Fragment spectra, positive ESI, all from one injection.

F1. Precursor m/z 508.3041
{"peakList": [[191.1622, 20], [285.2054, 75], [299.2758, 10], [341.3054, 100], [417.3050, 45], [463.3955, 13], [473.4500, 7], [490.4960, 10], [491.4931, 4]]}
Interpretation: Composition C31H42NO5+; not identified further. This scan alone may not settle the call. RT 1186 s.

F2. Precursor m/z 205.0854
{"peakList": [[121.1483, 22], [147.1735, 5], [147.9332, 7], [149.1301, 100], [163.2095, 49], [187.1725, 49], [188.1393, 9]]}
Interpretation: Composition C12H13O3+; not identified further. This scan alone may not settle the call. Some main peaks are unassigned, so the spectrum may be mixed. RT 1189 s.

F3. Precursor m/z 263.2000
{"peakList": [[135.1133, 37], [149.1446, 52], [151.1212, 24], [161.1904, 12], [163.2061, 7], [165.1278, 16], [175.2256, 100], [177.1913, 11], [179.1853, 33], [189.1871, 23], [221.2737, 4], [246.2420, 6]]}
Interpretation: Composition C17H27O2+; not identified further. This scan alone may not settle the call. Some main peaks are unassigned, so the spectrum may be mixed. RT 1195 s.

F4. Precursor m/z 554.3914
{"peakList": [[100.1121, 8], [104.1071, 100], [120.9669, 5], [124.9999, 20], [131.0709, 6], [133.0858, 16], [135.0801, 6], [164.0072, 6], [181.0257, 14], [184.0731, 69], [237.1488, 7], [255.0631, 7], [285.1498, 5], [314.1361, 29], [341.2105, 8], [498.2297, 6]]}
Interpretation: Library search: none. No formula scored well. Low-mass fragments fit 131.0709 C6H11O3+, 104.1071 C5H14NO+, 100.1121 C6H14N+. RT 1196 s.

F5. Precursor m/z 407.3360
{"peakList": [[97.1012, 6, "C7H13+"], [133.0859, 100], [151.0964, 8, "C6H15O4+"], [177.1119, 16], [195.1226, 6, "C8H19O5+"], [239.1487, 13, "C10H23O6+ loss of C12H24"], [335.2004, 26]]}
Interpretation: Likely formula C22H46O6 ([M+H]+, ion C22H47O6+). Likely class: Organooxygen compounds. Confidence 0.96. RT 1204 s.
Candidates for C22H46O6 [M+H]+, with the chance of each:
  30% Laureth-5, CCCCCCCCCCCCOCCOCCOCCOCCOCCO
  3% CCCCCCCCC(C)CCOCCOCCOCCOCCOCCO
  67% not listed

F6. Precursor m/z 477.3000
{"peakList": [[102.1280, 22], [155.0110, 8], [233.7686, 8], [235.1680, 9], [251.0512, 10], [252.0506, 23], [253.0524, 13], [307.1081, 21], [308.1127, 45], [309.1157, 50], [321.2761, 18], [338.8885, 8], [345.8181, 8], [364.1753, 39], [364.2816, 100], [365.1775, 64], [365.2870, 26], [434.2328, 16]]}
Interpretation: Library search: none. No formula scored well. Low-mass fragments fit 102.1280 C6H16N+. RT 1215 s.

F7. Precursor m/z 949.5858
{"peakList": [[251.0461, 4, "C12H12O4P+"], [307.1089, 23], [363.1715, 100], [419.2341, 27]]}
Interpretation: Tentative composition C56H87O8P2+. Confidence 0.68. RT 1218 s.
Candidates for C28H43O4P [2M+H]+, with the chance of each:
  30% bis(2,4-ditert-butylphenyl) hydrogen phosphate, CC(C)(C)c1ccc(OP(=O)(O)Oc2ccc(C(C)(C)C)cc2C(C)(C)C)c(C(C)(C)C)c1
  70% not listed

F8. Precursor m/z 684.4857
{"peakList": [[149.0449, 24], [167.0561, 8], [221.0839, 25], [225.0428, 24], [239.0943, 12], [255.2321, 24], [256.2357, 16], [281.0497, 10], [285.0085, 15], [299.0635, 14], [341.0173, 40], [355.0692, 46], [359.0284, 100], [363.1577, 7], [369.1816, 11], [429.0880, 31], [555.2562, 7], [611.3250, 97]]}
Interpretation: Reads as siloxane background ion. Confidence 0.95. RT 1218 s.

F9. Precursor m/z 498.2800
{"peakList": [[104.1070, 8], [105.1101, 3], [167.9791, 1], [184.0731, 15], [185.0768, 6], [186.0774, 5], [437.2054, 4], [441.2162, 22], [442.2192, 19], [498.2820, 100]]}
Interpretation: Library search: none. No formula scored well. Losses from the precursor: C4H8 to 442.2192. Low-mass fragments fit 104.1070 C5H14NO+. RT 1225 s.

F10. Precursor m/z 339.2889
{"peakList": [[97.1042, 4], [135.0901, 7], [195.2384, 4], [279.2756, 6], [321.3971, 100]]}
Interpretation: Composition C21H39O3+; not identified further. This scan alone may not settle the call. Some main peaks are unassigned, so the spectrum may be mixed. RT 1229 s.

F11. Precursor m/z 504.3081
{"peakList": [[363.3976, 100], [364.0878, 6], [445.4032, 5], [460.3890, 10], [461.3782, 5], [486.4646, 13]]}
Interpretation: Tentative composition C25H47NO7P+. This scan alone may not settle the call. Some main peaks are unassigned, so the spectrum may be mixed. RT 1237 s.

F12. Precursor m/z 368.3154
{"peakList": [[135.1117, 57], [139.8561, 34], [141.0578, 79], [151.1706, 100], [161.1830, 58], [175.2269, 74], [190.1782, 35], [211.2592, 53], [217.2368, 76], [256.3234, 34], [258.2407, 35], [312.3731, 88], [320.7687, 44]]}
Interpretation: Composition C22H42NO3+; not identified further. This scan alone may not settle the call. RT 1238 s.

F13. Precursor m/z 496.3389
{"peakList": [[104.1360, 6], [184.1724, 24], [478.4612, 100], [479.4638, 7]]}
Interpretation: Tentative composition C24H51NO7P+. Some main peaks are unassigned, so the spectrum may be mixed. RT 1240 s.

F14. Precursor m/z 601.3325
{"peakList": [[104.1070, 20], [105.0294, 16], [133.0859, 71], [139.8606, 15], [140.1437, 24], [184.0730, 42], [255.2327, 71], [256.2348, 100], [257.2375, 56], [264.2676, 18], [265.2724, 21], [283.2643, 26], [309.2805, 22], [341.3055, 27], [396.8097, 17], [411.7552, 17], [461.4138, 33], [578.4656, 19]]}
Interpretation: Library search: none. No formula scored well. Low-mass fragments fit 140.1437 C9H18N+, 104.1070 C5H14NO+. RT 1244 s.

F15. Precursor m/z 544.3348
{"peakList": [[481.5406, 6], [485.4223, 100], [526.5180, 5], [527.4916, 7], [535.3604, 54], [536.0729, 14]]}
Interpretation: Composition C26H52NNaO7P+; not identified further. This scan alone may not settle the call. Some main peaks are unassigned, so the spectrum may be mixed. RT 1248 s.

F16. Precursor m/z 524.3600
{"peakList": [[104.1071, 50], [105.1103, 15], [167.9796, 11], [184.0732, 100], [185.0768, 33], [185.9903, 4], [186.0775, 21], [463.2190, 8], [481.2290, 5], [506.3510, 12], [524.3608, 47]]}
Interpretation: Tentative composition C26H53NO7P+. What was isolated is the M+2 isotope of that ion. Confidence 0.84. RT 1251 s.

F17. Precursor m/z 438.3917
{"peakList": [[95.0859, 6, "C7H11+"], [109.1012, 9, "C8H13+"], [111.1168, 6, "C8H15+"], [123.1167, 6, "C9H15+"], [137.1321, 5, "C10H17+"], [147.1160, 8, "C11H15+"], [161.1315, 6, "C12H17+"], [179.1789, 5, "C13H23+"], [203.1788, 7, "C15H23+"], [205.1946, 8, "C15H25+"], [219.1730, 6, "C15H23O+"], [255.2091, 8], [257.2270, 12], [259.2057, 5], [273.2206, 22], [285.2566, 13], [367.3354, 68, "C27H43+ loss of H9NO3"], [385.3458, 100, "C27H45O+ loss of 2 H2O + NH3"]]}
Interpretation: Likely formula C27H48O3 ([M+NH4]+, ion C27H52NO3+). Likely class: Steroids and steroid derivatives. Confidence 0.80. RT 1254 s.
Candidates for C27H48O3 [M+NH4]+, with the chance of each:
  7% Cholestane-3,5,6-triol, CC(C)CCCC(C)C1CCC2C3CC(O)C4(O)CC(O)CCC4(C)C3CCC12C
  4% 5beta-Cholestane-3beta,7alpha,25-triol, CC(CCCC(C)(C)O)C1CCC2C3C(O)CC4CC(O)CCC4(C)C3CCC12C
  4% 5beta-cholestane-3alpha,7alpha,12alpha-triol, CC(C)CCCC(C)C1CCC2C3C(O)CC4CC(O)CCC4(C)C3CC(O)C12C
  85% not listed

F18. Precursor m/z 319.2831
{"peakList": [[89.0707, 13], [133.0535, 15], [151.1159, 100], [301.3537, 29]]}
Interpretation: Composition C18H39O4+; not identified further. This scan alone may not settle the call. Some main peaks are unassigned, so the spectrum may be mixed. RT 1257 s.

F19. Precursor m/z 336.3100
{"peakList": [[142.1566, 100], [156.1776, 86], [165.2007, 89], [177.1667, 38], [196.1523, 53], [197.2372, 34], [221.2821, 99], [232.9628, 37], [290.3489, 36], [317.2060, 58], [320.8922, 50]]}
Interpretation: Tentative composition C18H42NO4+. Another ion of the same compound would help confirm this. RT 1260 s.

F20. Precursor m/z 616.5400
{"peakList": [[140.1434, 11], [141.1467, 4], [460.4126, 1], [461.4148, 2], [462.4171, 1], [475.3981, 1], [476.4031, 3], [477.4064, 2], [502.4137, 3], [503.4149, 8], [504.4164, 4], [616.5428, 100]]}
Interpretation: Reads as inorganic or metal-containing ion. This scan alone may not settle the call. Confidence 0.78. RT 1261 s.

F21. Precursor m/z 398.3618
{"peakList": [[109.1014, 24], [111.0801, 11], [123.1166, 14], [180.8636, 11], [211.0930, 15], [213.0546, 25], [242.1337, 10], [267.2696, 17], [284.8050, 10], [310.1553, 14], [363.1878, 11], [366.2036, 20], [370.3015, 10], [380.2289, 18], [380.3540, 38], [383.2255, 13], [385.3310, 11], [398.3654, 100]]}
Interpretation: Composition C24H48NO3+; not identified further. RT 1275 s.

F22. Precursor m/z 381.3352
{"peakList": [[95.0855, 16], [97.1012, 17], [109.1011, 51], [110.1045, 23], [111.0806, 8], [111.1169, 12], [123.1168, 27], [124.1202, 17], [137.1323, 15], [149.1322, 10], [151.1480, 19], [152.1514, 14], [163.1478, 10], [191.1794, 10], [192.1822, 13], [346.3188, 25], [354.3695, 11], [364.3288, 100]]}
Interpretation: Composition C24H45O3+; not identified further. This scan alone may not settle the call. Some main peaks are unassigned, so the spectrum may be mixed. RT 1280 s.

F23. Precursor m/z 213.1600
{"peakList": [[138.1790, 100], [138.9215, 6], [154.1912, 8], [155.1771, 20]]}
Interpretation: Composition C11H21N2O2+; not identified further. This scan alone may not settle the call. Some main peaks are unassigned, so the spectrum may be mixed. RT 1281 s.

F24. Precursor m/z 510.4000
{"peakList": [[104.1070, 4], [184.0732, 11, "C9H12O4+•"], [255.2316, 100, "C16H31O2+"], [369.2903, 18]]}
Interpretation: Tentatively CCCCCCCCCCCCCC(=O)OCCOCCOCCOCCOCCOCCO or a related isomer (C26H52O8, [M+NH4]+). Confidence 0.64. RT 1286 s.
Candidates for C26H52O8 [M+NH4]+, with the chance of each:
  64% CCCCCCCCCCCCCC(=O)OCCOCCOCCOCCOCCOCCO
  36% not listed

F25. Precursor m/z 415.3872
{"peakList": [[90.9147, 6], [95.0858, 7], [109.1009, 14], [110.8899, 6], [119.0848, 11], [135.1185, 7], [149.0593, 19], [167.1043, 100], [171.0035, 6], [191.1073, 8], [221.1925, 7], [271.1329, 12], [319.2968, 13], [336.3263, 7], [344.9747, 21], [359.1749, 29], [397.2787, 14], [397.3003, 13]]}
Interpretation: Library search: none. No formula scored well. Low-mass fragments fit 119.0848 C9H11+, 109.1009 C8H13+, 95.0858 C7H11+. RT 1292 s.

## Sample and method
Organism or sample type: Homo sapiens
Acquired on: LTQ Orbitrap Velos
Method: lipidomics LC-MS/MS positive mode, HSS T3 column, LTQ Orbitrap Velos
Treatment: mock infection
Material: primary human airway epithelial cells
Time: 0 h
Title: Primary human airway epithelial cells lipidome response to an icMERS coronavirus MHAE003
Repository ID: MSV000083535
